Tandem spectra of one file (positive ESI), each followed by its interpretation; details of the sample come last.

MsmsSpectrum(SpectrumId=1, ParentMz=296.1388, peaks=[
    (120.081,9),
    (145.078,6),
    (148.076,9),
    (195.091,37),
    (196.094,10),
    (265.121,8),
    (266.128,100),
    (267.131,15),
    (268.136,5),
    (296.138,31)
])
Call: Ion formula probably C17H18N3O2+. Observed at 242 s.
Fragment ions: 296.138 precursor; 266.128 C16H16N3O+ (CH2O lost); 195.091 C13H11N2+ (C4H7NO2 lost); 148.076 C9H10NO+ (C8H8N2O lost); 145.078 C9H9N2+ (C8H9NO2 lost); 120.081 C8H10N+ (C9H8N2O2 lost)

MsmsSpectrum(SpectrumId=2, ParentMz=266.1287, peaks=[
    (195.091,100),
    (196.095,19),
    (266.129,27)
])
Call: Ion C16H16N3O+, likely [M+H]+ of C16H15N3O; structure open. Observed at 244 s.
Fragment ions: 266.129 precursor; 195.091 C13H11N2+ (C3H5NO lost)

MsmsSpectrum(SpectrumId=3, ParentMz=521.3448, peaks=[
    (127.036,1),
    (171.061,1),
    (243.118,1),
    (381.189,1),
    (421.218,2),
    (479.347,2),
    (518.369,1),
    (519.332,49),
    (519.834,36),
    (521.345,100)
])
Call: Ion formula probably C28H50NaO7+. This scan alone may not settle the call. Observed at 546 s.

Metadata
Study organism: Homo sapiens
Acquired on: maXis
Material: child mattress dust
Health: no asthma
Study: Mattress Dust
